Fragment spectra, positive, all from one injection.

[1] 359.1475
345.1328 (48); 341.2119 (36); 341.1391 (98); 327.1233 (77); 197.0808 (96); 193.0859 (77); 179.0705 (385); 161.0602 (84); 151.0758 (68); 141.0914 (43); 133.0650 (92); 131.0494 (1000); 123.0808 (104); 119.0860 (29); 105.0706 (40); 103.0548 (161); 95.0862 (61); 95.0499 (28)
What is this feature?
Ion C20H23O6+, likely [M+H]+ of C20H22O6; structure open. Confidence 0.86. Eluted at 322 s.
Peak assignments: 341.1391 C20H21O5+ loss of H2O; 327.1233 C19H19O5+ loss of CH4O; 197.0808 C10H13O4+; 193.0859 C11H13O3+; 179.0705 C10H11O3+; 161.0602 C10H9O2+; 151.0758 C9H11O2+; 141.0914 C8H13O2+; 133.0650 C9H9O+; 131.0494 C9H7O+; 123.0808 C8H11O+; 105.0706 C8H9+; 103.0548 C8H7+; 95.0862 C7H11+

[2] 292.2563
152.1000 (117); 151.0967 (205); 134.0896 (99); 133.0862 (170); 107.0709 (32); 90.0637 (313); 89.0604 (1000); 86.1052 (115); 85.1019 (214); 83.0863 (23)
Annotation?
Ion C16H35O4+, likely [M+H]+ of C16H34O4; structure open. Class: Organooxygen compounds. The selected precursor is its M+1 isotope peak. Confidence 0.89. Eluted at 369 s.

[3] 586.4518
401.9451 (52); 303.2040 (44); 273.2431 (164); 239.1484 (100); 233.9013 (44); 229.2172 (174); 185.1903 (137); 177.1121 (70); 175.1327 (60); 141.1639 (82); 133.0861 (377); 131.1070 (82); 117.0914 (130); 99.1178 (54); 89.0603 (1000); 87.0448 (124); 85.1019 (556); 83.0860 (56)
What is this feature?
Tentatively CCCCCCCCCCCOCCOCCOCCOCCOCCOCCOCCOCCOCCO or a related isomer (C29H60O10, [M+NH4]+). Class: Organooxygen compounds. Confidence 0.51. Eluted at 381 s.
Peak assignments: 273.2431 C16H33O3+; 229.2172 C14H29O2+; 185.1903 C12H25O+; 177.1121 C8H17O4+; 175.1327 C9H19O3+; 141.1639 C10H21+; 133.0861 C6H13O3+; 131.1070 C7H15O2+; 117.0914 C6H13O2+; 99.1178 C7H15+; 89.0603 C4H9O2+; 87.0448 C4H7O2+; 85.1019 C6H13+; 83.0860 C6H11+

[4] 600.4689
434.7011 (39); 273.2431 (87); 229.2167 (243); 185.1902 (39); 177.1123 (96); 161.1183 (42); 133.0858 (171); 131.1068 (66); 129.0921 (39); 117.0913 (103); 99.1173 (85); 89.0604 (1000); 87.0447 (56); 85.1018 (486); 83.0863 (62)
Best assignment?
Likely Polidocanol, CCCCCCCCCCCCOCCOCCOCCOCCOCCOCCOCCOCCOCCO or a close isomer (C30H62O10, [M+NH4]+). Class: Organooxygen compounds. Confidence 0.86. Eluted at 402 s.
Peak assignments: 273.2431 C16H33O3+; 229.2167 C14H29O2+; 177.1123 C8H17O4+; 161.1183 C8H17O3+; 133.0858 C6H13O3+; 131.1068 C7H15O2+; 117.0913 C6H13O2+; 99.1173 C7H15+; 89.0604 C4H9O2+; 87.0447 C4H7O2+; 85.1018 C6H13+; 83.0863 C6H11+

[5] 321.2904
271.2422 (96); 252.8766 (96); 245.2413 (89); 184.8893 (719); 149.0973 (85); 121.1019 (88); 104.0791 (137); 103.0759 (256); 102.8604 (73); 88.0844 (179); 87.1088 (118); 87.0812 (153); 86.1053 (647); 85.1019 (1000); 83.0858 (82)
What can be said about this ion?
Ion formula probably C20H37N2O+. Eluted at 435 s.

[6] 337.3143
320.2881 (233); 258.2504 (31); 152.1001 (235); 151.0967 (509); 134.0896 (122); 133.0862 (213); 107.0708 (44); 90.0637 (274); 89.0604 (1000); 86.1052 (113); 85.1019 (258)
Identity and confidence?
Tentatively Triethylene Glycol Monododecyl Ether, CCCCCCCCCCCCOCCOCCOCCO or a related isomer (C18H38O4, [M+NH4]+). Class: Organooxygen compounds. The selected precursor is its M+1 isotope peak. Confidence 0.62. Eluted at 439 s.

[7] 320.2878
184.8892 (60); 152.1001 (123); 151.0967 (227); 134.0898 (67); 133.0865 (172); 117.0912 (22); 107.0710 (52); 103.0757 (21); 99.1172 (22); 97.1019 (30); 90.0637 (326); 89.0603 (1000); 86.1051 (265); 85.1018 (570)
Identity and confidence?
Likely Triethylene Glycol Monododecyl Ether, CCCCCCCCCCCCOCCOCCOCCO or a close isomer (C18H38O4, [M+H]+). Class: Organooxygen compounds. The selected precursor is its M+1 isotope peak. Confidence 0.72. Eluted at 440 s.

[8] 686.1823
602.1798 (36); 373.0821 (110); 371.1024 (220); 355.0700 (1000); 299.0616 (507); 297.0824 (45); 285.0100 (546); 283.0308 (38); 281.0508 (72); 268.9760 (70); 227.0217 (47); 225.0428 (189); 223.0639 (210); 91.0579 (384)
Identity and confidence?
Likely siloxane background ion. Confidence 0.95. Eluted at 709 s.

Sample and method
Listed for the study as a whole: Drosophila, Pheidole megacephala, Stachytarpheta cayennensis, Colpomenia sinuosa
Acquired on: Q Exactive
Preparation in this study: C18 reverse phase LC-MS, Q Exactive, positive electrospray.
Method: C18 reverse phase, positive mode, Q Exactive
Extract: methanol (100%)
Latitude and longitude as deposited: 21.62 N, 158.01 W
Material: seawater dissolved organic matter
Project: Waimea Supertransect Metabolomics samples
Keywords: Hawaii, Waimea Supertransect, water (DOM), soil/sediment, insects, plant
